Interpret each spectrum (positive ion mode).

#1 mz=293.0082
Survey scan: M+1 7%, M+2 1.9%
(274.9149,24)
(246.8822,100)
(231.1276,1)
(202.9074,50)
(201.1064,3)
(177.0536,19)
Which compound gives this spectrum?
Reads as inorganic or metal-containing ion. tR 7.9 min. CE 35.

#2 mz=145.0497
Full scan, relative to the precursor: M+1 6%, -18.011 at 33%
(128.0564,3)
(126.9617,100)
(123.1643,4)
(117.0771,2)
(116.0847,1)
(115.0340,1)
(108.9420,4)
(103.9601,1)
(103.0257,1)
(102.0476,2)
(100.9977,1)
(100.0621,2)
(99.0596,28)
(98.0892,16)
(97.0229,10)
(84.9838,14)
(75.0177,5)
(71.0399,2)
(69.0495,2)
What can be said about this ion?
Best ion formula, uncertain: C6H9O4+. A better scan would help confirm this. Much of the strong signal is not assigned to this ion. tR 7.9 min. CE 35.

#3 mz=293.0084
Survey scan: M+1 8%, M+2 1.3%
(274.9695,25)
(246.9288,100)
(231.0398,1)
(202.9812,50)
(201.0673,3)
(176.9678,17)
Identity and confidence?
Reads as inorganic or metal-containing ion. tR 7.9 min. CE 35.

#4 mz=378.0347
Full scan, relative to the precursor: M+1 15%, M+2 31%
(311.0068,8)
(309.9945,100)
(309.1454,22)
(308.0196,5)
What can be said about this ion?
Reads as inorganic or metal-containing ion. A better scan would help confirm this. tR 7.9 min. CE 35.

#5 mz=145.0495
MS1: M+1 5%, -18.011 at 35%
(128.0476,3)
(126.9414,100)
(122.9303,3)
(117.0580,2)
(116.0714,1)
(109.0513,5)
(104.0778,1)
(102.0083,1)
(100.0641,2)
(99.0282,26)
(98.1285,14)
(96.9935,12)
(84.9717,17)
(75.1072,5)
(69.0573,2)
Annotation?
Best ion formula, uncertain: C6H9O4+. A better scan would help confirm this. Much of the strong signal is not assigned to this ion. tR 7.9 min. CE 35.

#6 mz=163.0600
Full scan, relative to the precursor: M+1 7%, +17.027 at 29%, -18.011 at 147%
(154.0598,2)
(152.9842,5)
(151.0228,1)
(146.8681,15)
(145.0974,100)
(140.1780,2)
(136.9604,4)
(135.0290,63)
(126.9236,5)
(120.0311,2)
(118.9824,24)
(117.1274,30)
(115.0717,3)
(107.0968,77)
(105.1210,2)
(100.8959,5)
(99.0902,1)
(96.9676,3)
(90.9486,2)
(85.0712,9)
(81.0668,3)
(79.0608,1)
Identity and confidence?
Best ion formula, uncertain: C6H11O5+. Another ion of the same compound would help confirm this. Much of the strong signal is not assigned to this ion. tR 7.9 min. CE 35.

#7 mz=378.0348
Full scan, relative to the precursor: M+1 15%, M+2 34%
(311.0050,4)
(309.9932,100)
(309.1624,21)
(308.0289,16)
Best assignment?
Reads as inorganic or metal-containing ion. A better scan would help confirm this. tR 7.9 min. CE 35.

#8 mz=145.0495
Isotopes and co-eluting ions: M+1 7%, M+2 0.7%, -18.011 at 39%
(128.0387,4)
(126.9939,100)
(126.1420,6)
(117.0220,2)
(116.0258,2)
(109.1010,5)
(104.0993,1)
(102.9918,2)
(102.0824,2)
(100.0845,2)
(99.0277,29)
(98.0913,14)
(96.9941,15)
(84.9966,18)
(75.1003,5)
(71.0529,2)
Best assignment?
Best ion formula, uncertain: C6H9O4+. A better scan would help confirm this. Much of the strong signal is not assigned to this ion. tR 7.9 min. CE 35.

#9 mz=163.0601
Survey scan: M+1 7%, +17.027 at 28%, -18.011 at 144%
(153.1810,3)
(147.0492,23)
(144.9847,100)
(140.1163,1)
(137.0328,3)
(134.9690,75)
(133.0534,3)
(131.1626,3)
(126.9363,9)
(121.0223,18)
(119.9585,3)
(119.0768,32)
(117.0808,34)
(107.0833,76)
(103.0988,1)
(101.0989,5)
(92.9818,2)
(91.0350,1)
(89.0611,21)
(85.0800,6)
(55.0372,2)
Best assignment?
Best ion formula, uncertain: C6H11O5+. Another ion of the same compound would help confirm this. Much of the strong signal is not assigned to this ion. tR 8.0 min. CE 35.

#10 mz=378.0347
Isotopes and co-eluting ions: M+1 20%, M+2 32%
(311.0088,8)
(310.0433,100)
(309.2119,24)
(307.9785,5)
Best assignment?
Reads as inorganic or metal-containing ion. A better scan would help confirm this. tR 8.0 min. CE 35.

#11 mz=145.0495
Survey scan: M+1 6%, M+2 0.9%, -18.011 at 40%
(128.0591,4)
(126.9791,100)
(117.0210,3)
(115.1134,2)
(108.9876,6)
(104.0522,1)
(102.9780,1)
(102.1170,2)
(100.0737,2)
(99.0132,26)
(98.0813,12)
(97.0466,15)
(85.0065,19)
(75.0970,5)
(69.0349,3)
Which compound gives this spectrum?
Best ion formula, uncertain: C6H9O4+. Much of the strong signal is not assigned to this ion. tR 8.0 min. CE 35.

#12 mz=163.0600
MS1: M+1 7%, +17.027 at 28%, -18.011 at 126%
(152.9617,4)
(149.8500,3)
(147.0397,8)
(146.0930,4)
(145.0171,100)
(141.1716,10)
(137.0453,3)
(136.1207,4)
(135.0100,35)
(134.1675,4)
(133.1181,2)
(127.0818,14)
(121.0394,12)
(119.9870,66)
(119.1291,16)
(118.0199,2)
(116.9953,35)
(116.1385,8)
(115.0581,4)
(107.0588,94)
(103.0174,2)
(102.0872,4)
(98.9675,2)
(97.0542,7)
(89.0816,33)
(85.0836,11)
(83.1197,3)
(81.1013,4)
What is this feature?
Best ion formula, uncertain: C6H11O5+. Another ion of the same compound would help confirm this. Much of the strong signal is not assigned to this ion. tR 8.0 min. CE 35.

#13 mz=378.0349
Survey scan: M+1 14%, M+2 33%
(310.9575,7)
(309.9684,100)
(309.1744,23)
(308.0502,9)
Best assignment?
Reads as inorganic or metal-containing ion. A better scan would help confirm this. tR 8.0 min. CE 35.

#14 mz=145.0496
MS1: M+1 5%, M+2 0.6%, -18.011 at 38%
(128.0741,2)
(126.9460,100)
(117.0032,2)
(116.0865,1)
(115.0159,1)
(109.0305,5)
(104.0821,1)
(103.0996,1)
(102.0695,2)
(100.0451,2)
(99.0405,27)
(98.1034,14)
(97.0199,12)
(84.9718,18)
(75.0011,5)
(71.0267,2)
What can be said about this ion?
Best ion formula, uncertain: C6H9O4+. A better scan would help confirm this. Much of the strong signal is not assigned to this ion. tR 8.0 min. CE 35.

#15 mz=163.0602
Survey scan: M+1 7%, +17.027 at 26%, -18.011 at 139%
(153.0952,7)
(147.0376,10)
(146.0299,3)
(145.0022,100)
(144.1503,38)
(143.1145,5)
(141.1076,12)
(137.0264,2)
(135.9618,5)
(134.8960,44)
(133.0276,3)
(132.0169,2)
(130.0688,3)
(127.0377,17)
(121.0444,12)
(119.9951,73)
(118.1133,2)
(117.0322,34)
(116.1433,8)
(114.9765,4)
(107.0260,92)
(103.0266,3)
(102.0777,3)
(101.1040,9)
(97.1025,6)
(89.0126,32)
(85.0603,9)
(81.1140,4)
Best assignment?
Best ion formula, uncertain: C6H11O5+. Another ion of the same compound would help confirm this. Much of the strong signal is not assigned to this ion. tR 8.0 min. CE 35.

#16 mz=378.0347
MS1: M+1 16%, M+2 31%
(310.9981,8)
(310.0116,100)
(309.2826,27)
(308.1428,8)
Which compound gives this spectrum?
Reads as inorganic or metal-containing ion. A better scan would help confirm this. tR 8.0 min. CE 35.

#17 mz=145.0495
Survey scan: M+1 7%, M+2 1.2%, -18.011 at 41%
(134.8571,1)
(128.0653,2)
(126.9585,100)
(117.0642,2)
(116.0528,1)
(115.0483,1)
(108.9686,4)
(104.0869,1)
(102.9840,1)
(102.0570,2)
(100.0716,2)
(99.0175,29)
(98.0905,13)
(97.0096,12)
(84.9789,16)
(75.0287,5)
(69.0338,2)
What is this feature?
Best ion formula, uncertain: C6H9O4+. A better scan would help confirm this. Much of the strong signal is not assigned to this ion. tR 8.0 min. CE 35.

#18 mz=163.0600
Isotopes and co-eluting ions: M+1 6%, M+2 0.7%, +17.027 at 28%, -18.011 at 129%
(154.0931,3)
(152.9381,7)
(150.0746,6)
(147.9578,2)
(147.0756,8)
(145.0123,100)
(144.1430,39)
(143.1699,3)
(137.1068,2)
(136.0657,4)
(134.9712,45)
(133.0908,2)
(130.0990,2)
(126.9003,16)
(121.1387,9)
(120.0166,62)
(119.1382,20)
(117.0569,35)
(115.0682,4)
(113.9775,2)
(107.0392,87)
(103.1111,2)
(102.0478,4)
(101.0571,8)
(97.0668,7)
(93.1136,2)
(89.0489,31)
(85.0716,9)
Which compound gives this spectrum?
Best ion formula, uncertain: C6H11O5+. Another ion of the same compound would help confirm this. Much of the strong signal is not assigned to this ion. tR 8.0 min. CE 35.

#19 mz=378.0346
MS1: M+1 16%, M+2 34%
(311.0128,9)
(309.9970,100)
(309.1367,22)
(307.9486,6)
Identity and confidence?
Reads as inorganic or metal-containing ion. A better scan would help confirm this. tR 8.1 min. CE 35.

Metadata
Listed for the study as a whole: Jatropha curcas, blank sample
Acquired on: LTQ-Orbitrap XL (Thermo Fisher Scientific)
Run details: tissue: fruit; isolate: KDRI2022_SE15_JC0003; dev stage: stage 3
Project: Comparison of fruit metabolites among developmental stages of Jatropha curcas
